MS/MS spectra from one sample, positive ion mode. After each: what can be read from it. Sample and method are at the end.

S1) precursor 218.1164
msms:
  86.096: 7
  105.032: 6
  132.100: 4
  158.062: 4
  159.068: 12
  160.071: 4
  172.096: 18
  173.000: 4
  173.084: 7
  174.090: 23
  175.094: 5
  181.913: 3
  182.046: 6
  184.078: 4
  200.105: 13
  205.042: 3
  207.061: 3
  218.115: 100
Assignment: Ion formula probably C13H16NO2+. Retention time: 109 s.

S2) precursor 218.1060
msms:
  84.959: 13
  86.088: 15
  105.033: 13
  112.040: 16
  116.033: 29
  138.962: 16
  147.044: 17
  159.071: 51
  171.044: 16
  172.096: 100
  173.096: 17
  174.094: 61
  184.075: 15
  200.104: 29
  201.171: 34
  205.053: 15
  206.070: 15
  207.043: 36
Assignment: Unknown. Retention time: 110 s.

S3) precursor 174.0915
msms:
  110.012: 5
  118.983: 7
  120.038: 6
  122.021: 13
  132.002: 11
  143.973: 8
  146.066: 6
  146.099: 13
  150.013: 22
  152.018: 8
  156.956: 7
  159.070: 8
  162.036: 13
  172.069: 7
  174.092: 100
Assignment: Ion formula probably C11H12NO+. A better scan would help confirm this. Retention time: 110 s.

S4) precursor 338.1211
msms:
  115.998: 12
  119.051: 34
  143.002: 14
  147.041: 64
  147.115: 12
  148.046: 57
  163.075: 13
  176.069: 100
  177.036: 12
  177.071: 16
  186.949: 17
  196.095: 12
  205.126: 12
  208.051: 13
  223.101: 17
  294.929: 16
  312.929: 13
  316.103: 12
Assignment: Ion formula probably C16H20NO7+. A better scan would help confirm this. Retention time: 110 s.

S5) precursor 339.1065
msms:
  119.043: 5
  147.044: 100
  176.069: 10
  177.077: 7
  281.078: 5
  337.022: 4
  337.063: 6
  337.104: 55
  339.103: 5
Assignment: Tentatively 4-P-Coumaroylquinic acid, O=C(C=Cc1ccc(O)cc1)OC1C(O)CC(O)(C(=O)O)CC1O or a related isomer (C16H18O8, [M+H]+). A better scan would help confirm this. Retention time: 111 s.
Assigned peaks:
- m/z 147.044 C9H7O2+ (loss of C7H12O6)
- m/z 339.103 precursor
Chance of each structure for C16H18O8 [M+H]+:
- 0.23 O=C(C=Cc1ccc(O)cc1)OC1CC(O)(C(=O)O)CC(O)C1O
- 0.13 4-P-Coumaroylquinic acid, O=C(C=Cc1ccc(O)cc1)OC1C(O)CC(O)(C(=O)O)CC1O
- 0.04 O=C(C=Cc1ccc(O)cc1)OC1(C(=O)O)CC(O)C(O)C(O)C1
- 0.04 O=C(C=Cc1ccc(O)cc1)OC(=O)C1(O)CC(O)C(O)C(O)C1
- 0.56 not listed

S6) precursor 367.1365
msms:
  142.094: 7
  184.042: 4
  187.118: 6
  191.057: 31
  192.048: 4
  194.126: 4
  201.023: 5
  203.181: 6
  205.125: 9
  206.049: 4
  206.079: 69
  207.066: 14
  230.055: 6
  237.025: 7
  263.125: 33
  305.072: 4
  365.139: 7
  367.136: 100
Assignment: Ion formula probably C16H24NaO8+. A better scan would help confirm this. Retention time: 113 s.

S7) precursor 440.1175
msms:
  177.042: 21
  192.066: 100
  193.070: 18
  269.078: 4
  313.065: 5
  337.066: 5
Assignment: C19H22NO11+; most likely C19H21NO11 as [M+H]+. No structure assigned. Likely class: Organooxygen compounds. Retention time: 113 s.
Assigned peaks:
- m/z 192.066 C10H10NO3+
- m/z 269.078 C16H13O4+ (loss of C3H9NO7)

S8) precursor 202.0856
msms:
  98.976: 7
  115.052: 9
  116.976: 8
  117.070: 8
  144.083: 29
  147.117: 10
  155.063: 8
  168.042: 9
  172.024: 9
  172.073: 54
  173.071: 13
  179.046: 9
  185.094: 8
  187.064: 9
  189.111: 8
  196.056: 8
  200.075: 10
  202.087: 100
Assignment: Ion formula probably C12H12NO2+. Retention time: 116 s.

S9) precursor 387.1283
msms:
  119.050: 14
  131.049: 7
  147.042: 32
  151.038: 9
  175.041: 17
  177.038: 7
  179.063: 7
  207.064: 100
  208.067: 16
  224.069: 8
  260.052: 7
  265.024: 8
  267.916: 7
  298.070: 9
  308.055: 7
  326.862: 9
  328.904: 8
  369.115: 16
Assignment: C17H23O10+; most likely C17H22O10 as [M+H]+. No structure assigned. Retention time: 116 s.
Assigned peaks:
- m/z 119.050 C8H7O+
- m/z 131.049 C9H7O+
- m/z 147.042 C9H7O2+
- m/z 151.038 C8H7O3+
- m/z 177.038 C6H9O6+
- m/z 207.064 C11H11O4+ (loss of C6H12O6)
- m/z 369.115 C17H21O9+ (loss of H2O)

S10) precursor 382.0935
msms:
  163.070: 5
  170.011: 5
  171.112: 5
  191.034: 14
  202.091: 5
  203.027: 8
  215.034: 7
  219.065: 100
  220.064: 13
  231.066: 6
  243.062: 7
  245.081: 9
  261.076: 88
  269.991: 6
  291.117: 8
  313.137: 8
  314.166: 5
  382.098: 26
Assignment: C17H20NO7S+; most likely C17H19NO7S as [M+H]+. No structure assigned. A better scan would help confirm this. Retention time: 117 s.
Assigned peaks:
- m/z 170.011 C3H8NO5S+
- m/z 191.034 C10H7O4+ (loss of C7H13NO3S)
- m/z 215.034 C12H7O4+ (loss of C5H13NO3S)
- m/z 219.065 C12H11O4+ (loss of C5H9NO3S)
- m/z 220.064 C8H14NO4S+ (loss of C9H6O3)
- m/z 245.081 C14H13O4+ (loss of C3H7NO3S)
- m/z 382.098 precursor

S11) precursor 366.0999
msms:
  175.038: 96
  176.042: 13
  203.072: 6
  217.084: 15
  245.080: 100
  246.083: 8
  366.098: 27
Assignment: Ion formula probably C17H20NO6S+. Retention time: 117 s.
Assigned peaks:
- m/z 175.038 C10H7O3+ (loss of C7H13NO3S)
- m/z 203.072 C9H15O3S+ (loss of C8H5NO3)
- m/z 217.084 C13H13O3+ (loss of C4H7NO3S)
- m/z 245.080 C14H13O4+ (loss of C3H7NO2S)
- m/z 366.098 precursor

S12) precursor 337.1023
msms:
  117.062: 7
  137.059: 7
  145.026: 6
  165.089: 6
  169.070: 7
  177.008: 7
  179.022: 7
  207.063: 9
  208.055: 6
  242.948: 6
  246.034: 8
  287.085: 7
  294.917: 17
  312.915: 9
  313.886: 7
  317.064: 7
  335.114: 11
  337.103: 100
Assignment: Ion formula probably C18H18NaO5+. A better scan would help confirm this. Retention time: 119 s.

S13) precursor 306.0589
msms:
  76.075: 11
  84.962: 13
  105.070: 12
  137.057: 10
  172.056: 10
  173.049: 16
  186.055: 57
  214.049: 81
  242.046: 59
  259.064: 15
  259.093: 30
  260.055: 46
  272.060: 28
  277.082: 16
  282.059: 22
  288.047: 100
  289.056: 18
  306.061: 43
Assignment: The ion is C14H12NO7+. A better scan would help confirm this. Retention time: 121 s.
Assigned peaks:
- m/z 105.070 C8H9+
- m/z 186.055 C11H8NO2+ (loss of C3H4O5)
- m/z 214.049 C12H8NO3+ (loss of C2H4O4)
- m/z 242.046 C13H8NO4+ (loss of CH2O2 + H2O)
- m/z 260.055 C13H10NO5+ (loss of CH2O2)
- m/z 288.047 C14H10NO6+ (loss of H2O)
- m/z 306.061 precursor

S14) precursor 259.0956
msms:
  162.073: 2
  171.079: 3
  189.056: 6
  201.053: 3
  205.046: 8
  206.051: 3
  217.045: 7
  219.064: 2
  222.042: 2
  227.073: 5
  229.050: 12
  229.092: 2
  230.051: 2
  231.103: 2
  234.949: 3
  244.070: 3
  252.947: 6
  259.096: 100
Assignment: C15H15O4+; most likely C15H14O4 as [M+H]+. No structure assigned. Retention time: 125 s.

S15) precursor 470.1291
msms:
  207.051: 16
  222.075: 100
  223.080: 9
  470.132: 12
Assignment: Ion formula probably C20H24NO12+. Retention time: 125 s.
Assigned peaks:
- m/z 222.075 C11H12NO4+
- m/z 470.132 precursor

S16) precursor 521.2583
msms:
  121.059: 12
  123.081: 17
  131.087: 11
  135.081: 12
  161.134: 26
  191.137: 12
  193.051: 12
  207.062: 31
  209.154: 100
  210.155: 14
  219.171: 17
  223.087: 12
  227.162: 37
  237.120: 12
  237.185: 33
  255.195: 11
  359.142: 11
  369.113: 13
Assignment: Ion formula probably C24H41O12+. Retention time: 126 s.
Assigned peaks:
- m/z 123.081 C8H11O+
- m/z 135.081 C9H11O+
- m/z 209.154 C13H21O2+
- m/z 227.162 C13H23O3+
- m/z 237.185 C15H25O2+
- m/z 255.195 C15H27O3+
Chance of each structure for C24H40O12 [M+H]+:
- 0.14 CC1=CC(=O)CC(C)(C)C1(O)CCC(C)OC1OC(COC2OC(CO)C(O)C2O)C(O)C(O)C1O
- 0.05 7,8-Dihydrovomifoliol 9-[apiosyl-(1->6)-glucoside], CC1=CC(=O)CC(C)(C)C1(O)CCC(C)OC1OC(COC2OCC(O)(CO)C2O)C(O)C(O)C1O
- 0.03 CC(CCC1C(CO)=CC(=O)CC1(C)C)OC1OC(CO)C(O)C(O)C1OC1OCC(O)(CO)C1O
- 0.78 not listed

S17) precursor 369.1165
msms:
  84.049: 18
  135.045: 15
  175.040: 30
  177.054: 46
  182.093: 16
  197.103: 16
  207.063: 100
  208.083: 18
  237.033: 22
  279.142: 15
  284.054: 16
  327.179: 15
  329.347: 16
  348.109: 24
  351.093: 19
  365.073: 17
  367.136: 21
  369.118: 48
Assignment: Ion formula probably C17H21O9+. Retention time: 126 s.

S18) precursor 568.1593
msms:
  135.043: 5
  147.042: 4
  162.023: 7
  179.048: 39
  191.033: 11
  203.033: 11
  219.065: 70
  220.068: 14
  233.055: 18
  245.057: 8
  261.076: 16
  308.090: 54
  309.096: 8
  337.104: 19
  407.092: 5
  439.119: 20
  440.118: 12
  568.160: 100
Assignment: C24H30N3O11S+; most likely C24H29N3O11S as [M+H]+. No structure assigned. Retention time: 128 s.
Assigned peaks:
- m/z 135.043 C8H7O2+
- m/z 162.023 C5H8NO3S+
- m/z 191.033 C10H7O4+
- m/z 219.065 C12H11O4+
- m/z 233.055 C11H9N2O4+
- m/z 439.119 C20H23O11+ (loss of C4H7N3S)
- m/z 568.160 precursor
Chance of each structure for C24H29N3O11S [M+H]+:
- 0.10 COc1cc2oc(=O)ccc2cc1C(SCC(NC(=O)CCC(N)C(=O)O)C(=O)NCC(=O)O)C(O)C(C)=O
- 0.09 CC1(C)Oc2cc(O)c3ccc(=O)oc3c2C(SCC(NC(=O)CCC(N)C(=O)O)C(=O)NCC(=O)O)C1O (in silico)
- 0.03 CC1(C)Oc2c(O)cc3ccc(=O)oc3c2C(SCC(NC(=O)CCC(N)C(=O)O)C(=O)NCC(=O)O)C1O (in silico)
- 0.78 not listed

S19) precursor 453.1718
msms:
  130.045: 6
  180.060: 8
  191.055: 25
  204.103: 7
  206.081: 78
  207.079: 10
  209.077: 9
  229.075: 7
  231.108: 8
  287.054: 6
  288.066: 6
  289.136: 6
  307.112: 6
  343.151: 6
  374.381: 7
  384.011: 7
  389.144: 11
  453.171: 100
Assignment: The ion is C20H30NaO10+. This ion alone may not settle the call. Retention time: 131 s.

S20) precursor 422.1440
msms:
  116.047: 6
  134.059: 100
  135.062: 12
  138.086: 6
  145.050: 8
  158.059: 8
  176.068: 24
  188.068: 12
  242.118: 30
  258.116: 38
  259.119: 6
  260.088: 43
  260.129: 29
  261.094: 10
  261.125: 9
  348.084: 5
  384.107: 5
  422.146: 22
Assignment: Ion formula probably C20H24NO9+. A better scan would help confirm this. Retention time: 132 s.
Assigned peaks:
- m/z 134.059 C8H8NO+
- m/z 145.050 C6H9O4+
- m/z 158.059 C10H8NO+
- m/z 242.118 C15H16NO2+ (loss of C5H8O7)
- m/z 260.129 C15H18NO3+ (loss of C5H6O6)
- m/z 261.125 C19H17O+ (loss of CH7NO8)
- m/z 422.146 precursor

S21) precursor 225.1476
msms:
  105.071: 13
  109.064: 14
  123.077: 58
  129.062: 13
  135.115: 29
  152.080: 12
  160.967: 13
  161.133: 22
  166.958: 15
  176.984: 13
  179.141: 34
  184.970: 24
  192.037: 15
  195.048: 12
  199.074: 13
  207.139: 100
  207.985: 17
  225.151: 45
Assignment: The ion is C13H21O3+. Some main peaks are unassigned, so the spectrum may be mixed. Retention time: 135 s.

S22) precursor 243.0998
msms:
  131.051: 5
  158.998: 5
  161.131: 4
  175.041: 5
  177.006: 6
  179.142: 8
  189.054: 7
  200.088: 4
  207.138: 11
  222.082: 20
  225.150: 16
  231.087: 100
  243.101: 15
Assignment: The ion is C15H15O3+. A better scan would help confirm this. Some main peaks are unassigned, so the spectrum may be mixed. Retention time: 136 s.

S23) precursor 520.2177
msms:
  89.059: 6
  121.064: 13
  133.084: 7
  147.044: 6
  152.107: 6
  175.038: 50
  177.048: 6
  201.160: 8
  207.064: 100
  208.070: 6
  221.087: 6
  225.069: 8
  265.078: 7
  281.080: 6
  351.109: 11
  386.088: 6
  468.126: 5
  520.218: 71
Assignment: The ion is C26H34NO10+. Likely class: Cinnamic acids and derivatives. A better scan would help confirm this. Retention time: 136 s.
Assigned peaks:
- m/z 89.059 C4H9O2+
- m/z 121.064 C8H9O+
- m/z 133.084 C6H13O3+
- m/z 147.044 C9H7O2+
- m/z 152.107 C9H14NO+
- m/z 175.038 C10H7O3+
- m/z 207.064 C11H11O4+
- m/z 281.080 C17H13O4+
- m/z 351.109 C17H19O8+ (loss of C9H15NO2)
- m/z 520.218 precursor

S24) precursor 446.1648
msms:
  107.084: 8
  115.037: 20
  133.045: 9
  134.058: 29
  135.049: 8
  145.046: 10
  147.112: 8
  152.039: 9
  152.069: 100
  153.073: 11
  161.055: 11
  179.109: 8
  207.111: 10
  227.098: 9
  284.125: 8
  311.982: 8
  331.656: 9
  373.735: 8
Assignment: C19H28NO11+; most likely C19H27NO11 as [M+H]+. No structure assigned. Retention time: 137 s.
Assigned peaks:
- m/z 107.084 C8H11+
- m/z 134.058 C8H8NO+
- m/z 152.069 C8H10NO2+
Chance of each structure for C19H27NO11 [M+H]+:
- 0.29 Lucuminamide, NC(=O)C(OC1OC(COC2OCC(O)C(O)C2O)C(O)C(O)C1O)c1ccccc1
- 0.71 not listed

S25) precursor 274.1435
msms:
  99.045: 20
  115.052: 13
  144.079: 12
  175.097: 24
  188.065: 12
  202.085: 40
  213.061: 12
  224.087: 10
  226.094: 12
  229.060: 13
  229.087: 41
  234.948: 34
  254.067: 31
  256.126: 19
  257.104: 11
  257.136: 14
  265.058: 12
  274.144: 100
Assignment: Ion formula probably C16H20NO3+. Retention time: 139 s.

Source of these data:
Species: Citrus sinensis
Mass spectrometer: maXis 4G
Preparation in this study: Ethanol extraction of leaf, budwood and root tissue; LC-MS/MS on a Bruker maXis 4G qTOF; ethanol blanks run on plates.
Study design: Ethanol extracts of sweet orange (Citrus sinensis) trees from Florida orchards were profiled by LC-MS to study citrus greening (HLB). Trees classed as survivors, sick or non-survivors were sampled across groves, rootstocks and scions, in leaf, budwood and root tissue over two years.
This injection: extract: ethanol; disease rating: 3; setting: orchard grove; genotype: rootstock 897 (Cleo x Flying Dragon Trifoliate); strain: Ruby Red scion; health: Non-Survivor; material: Roots
Dataset: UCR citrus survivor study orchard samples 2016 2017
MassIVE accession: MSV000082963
